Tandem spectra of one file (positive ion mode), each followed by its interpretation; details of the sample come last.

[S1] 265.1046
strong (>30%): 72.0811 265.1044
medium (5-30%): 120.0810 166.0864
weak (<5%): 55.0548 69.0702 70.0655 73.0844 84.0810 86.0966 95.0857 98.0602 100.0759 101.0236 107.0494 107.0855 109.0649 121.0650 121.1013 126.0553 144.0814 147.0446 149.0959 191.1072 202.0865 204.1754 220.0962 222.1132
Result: Fragments with one fitting formula: 120.0810 C8H10N+, 86.0966 C5H12N+, 84.0810 C5H10N+, 72.0811 C4H10N+, 55.0548 C4H7+. No formula scored well. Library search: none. Retention time: 142 s.

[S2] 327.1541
strong (>30%): 86.0966 [C5H12N+] 205.0499 222.1127 [C12H16NO3+] 224.1284 [C12H18NO3+] 250.1070 [C13H16NO4+] 267.1337 [C13H19N2O4+] 274.1071 [C15H16NO4+] 292.1173 [C15H18NO5+]
medium (5-30%): 70.0655 [C4H8N+] 72.0811 [C4H10N+] 84.0809 [C5H10N+] 116.0708 [C5H10NO2+] 120.0810 [C8H10N+] 123.0443 [C7H7O2+] 123.0810 [C8H11O+] 169.1336 [C9H17N2O+] 178.1228 [C11H16NO+] 206.0535 223.1156 225.1316 229.1547 [C11H21N2O3+] 249.1234 [C13H17N2O3+] 251.1106 264.1227 [C14H18NO4+] 268.1367 275.1104 291.1337 [C15H19N2O4+] 293.1207
Result: Best ion formula, uncertain: C15H23N2O6+. Confidence 0.52. Retention time: 143 s.

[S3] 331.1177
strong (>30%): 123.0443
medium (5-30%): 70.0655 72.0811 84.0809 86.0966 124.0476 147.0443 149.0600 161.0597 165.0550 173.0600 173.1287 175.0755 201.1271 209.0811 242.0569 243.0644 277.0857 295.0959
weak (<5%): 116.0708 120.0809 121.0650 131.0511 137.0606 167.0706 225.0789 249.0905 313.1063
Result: Precursor loses 2 H2O to 295.0959. Fragments with one fitting formula: 86.0966 C5H12N+, 84.0809 C5H10N+, 72.0811 C4H10N+, 70.0655 C4H8N+. Formula candidates: C10H25N2O6P2+ (100% of fragment height). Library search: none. Retention time: 143 s.

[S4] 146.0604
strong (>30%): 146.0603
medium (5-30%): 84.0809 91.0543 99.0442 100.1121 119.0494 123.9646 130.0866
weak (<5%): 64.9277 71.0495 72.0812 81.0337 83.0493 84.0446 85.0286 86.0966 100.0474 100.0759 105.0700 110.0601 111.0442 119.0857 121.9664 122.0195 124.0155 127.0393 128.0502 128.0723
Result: Best ion formula, uncertain: C9H8NO+. Retention time: 144 s.

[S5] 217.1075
strong (>30%): 111.0442 [C6H7O2+] 155.0705 [C8H11O3+] 173.0812 [C8H13O4+] 217.1072 [C10H17O5+ (precursor)]
medium (5-30%): 55.0547 [C4H7+] 59.0496 [C3H7O+] 83.0493 [C5H7O+] 84.0810 89.0598 [C4H9O2+] 101.0600 [C5H9O2+] 112.0478 129.0549 [C6H9O3+] 156.0739 158.1540 170.1177 174.0844 199.0971 [C10H15O4+] 201.0913
weak (<5%): 72.0811 83.0857 85.0649 [C5H9O+] 86.0965 93.0700 109.1014 127.0759 [C7H11O2+] 137.0963 [C9H13O+] 159.1170 173.1324
Result: Tentatively Lactone G (AA-DEG), O=C1CCCCC(=O)OCCOCCO1 (C10H16O5, [M+H]+). Confidence 0.61. Retention time: 144 s.
Candidates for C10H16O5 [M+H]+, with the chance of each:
- Lactone G (AA-DEG), O=C1CCCCC(=O)OCCOCCO1: 0.61
- other: 0.39

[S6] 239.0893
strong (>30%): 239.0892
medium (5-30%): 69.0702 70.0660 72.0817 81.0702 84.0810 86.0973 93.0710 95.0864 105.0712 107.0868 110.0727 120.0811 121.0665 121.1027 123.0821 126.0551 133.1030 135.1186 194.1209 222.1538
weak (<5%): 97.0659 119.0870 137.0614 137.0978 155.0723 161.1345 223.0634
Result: Fragments with one fitting formula: 120.0811 C8H10N+, 107.0868 C8H11+, 97.0659 C6H9O+, 95.0864 C7H11+, 93.0710 C7H9+, 86.0973 C5H12N+, 84.0810 C5H10N+, 81.0702 C6H9+, 72.0817 C4H10N+, 70.0660 C4H8N+, 69.0702 C5H9+. No formula scored well. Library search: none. Retention time: 144 s.

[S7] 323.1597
strong (>30%): 164.0707 [C9H10NO2+] 182.0816 [C9H12NO3+]
medium (5-30%): 124.0760 [C7H10NO+] 136.0760 [C8H10NO+] 165.0744 183.0851
weak (<5%): 70.0655 72.0811 81.0700 83.0857 84.0809 86.0965 [C5H12N+] 96.0808 116.0709 120.0811 125.0795 126.0916 130.0867 138.0913 143.1184
Result: Best ion formula, uncertain: C16H23N2O5+. Confidence 0.51. Retention time: 145 s.

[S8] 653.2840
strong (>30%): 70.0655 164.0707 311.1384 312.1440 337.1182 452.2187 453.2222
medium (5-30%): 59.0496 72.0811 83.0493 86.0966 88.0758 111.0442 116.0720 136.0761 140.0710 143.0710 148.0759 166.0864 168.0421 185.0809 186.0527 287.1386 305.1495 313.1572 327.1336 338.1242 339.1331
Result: Fragments with one fitting formula: 88.0758 C4H10NO+, 86.0966 C5H12N+, 72.0811 C4H10N+, 70.0655 C4H8N+, 59.0496 C3H7O+. No formula scored well. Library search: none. Retention time: 145 s.

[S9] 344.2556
strong (>30%): 72.0811 [C4H10N+] 86.0965 [C5H12N+] 185.1652 [C10H21N2O+]
medium (5-30%): 70.0655 [C4H8N+] 84.0809 [C5H10N+] 87.0998 116.0708 [C5H10NO2+] 123.0442 [C7H7O2+] 186.1687 213.1601 [C11H21N2O2+] 245.1861 [C12H25N2O3+]
weak (<5%): 69.0703 73.0844 81.0700 120.0811 128.1073 129.1026 130.0864 132.1023 [C6H14NO2+] 187.1441 199.1808 [C11H23N2O+] 201.1241 204.0638 205.0495 214.1631 227.1758 231.1703 327.0897
Result: Tentatively Val-Leu-Ile, CCC(C)C(NC(=O)C(CC(C)C)NC(=O)C(N)C(C)C)C(=O)O or a related isomer (C17H33N3O4, [M+H]+). Class: Polypeptides. Confidence 0.52. Retention time: 147 s.
Candidates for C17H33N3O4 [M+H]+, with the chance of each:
- Val-Ile-Ile, CCC(C)C(NC(=O)C(NC(=O)C(N)C(C)C)C(C)CC)C(=O)O: 0.06
- Val-Ile-Leu, CCC(C)C(NC(=O)C(N)C(C)C)C(=O)NC(CC(C)C)C(=O)O: 0.04
- Val-Leu-Ile, CCC(C)C(NC(=O)C(CC(C)C)NC(=O)C(N)C(C)C)C(=O)O: 0.03
- other: 0.87

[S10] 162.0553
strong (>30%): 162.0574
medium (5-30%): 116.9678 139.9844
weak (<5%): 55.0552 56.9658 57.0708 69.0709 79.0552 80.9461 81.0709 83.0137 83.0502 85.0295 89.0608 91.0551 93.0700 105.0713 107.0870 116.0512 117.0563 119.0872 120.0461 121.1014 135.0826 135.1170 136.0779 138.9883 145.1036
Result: Fragments with one fitting formula: 91.0551 C7H7+, 89.0608 C4H9O2+, 85.0295 C4H5O2+, 83.0502 C5H7O+, 83.0137 C4H3O2+, 81.0709 C6H9+, 79.0552 C6H7+, 69.0709 C5H9+, 55.0552 C4H7+. No formula scored well. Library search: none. Retention time: 147 s.

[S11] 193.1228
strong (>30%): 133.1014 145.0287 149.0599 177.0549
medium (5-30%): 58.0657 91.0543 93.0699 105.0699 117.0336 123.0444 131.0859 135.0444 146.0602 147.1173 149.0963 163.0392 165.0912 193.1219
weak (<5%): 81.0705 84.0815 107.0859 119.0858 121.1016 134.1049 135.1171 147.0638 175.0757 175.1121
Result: Composition C12H17O2+; not identified further. Some main peaks are unassigned, so the spectrum may be mixed. Retention time: 148 s.

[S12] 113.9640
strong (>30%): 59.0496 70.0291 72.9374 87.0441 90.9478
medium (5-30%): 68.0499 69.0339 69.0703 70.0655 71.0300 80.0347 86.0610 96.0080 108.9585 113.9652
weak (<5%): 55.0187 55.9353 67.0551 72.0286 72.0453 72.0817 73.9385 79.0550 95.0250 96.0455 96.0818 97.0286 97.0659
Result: Reads as iron adduct ion (FeC2H4NO+). Confidence 0.97. Retention time: 149 s.

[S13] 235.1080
strong (>30%): 191.0818 [C10H11N2O2+] 217.0973 [C12H13N2O2+] 235.1076 [C12H15N2O3+ (precursor)]
medium (5-30%): 147.0918 [C9H11N2+] 189.1026 [C11H13N2O+] 192.0853 218.1006
weak (<5%): 84.0808 145.0759 146.0964 148.0956 161.1074 [C10H13N2+] 173.0711 [C10H9N2O+] 177.0547 190.1057 202.0746 207.1131
Result: Tentatively 4-(2-hydroxyethyl)-6,7-dimethyl-1H-quinoxaline-2,3-dione, Cc1cc2[nH]c(=O)c(=O)n(CCO)c2cc1C (C12H14N2O3, [M+H]+). Confidence 0.56. Retention time: 149 s.
Candidates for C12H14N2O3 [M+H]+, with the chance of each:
- 4-(2-hydroxyethyl)-6,7-dimethyl-1H-quinoxaline-2,3-dione, Cc1cc2[nH]c(=O)c(=O)n(CCO)c2cc1C: 0.56
- other: 0.44

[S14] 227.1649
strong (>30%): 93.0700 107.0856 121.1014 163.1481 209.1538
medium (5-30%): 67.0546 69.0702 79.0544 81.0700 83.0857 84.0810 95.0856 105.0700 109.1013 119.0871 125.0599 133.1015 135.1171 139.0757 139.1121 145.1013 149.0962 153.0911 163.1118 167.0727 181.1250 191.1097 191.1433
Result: Precursor loses H2O to 209.1538, 2 H2O to 191.1433, CH2O2 + H2O to 163.1481. Fragments with one fitting formula: 163.1481 C12H19+, 135.1171 C10H15+, 109.1013 C8H13+, 107.0856 C8H11+, 95.0856 C7H11+, 93.0700 C7H9+, 83.0857 C6H11+, 81.0700 C6H9+, 79.0544 C6H7+, 69.0702 C5H9+, 67.0546 C5H7+. No formula scored well. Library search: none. Retention time: 149 s.

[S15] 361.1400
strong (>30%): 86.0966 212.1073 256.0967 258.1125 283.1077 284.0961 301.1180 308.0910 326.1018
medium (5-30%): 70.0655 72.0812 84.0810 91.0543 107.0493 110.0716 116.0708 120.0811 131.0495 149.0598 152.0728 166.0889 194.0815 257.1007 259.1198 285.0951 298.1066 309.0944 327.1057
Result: Precursor loses H2O + NH3 to 326.1018, C2H4O2 to 301.1180. Fragments with one fitting formula: 120.0811 C8H10N+, 116.0708 C5H10NO2+, 91.0543 C7H7+, 86.0966 C5H12N+, 84.0810 C5H10N+, 72.0812 C4H10N+, 70.0655 C4H8N+. No formula scored well. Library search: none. Retention time: 151 s.

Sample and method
Source: Mus musculus
Mass spectrometer: Q Exactive
Preparation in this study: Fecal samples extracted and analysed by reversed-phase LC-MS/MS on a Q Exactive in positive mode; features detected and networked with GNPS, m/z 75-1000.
Method: RPLC positive mode Q Exactive
Genotype: Ldlr knockout
Material: feces
Time: age 10 weeks
Medium: high-fat diet
Treatment: intermittent hypoxia and hypercapnia
Health: obstructive sleep apnea model
Project: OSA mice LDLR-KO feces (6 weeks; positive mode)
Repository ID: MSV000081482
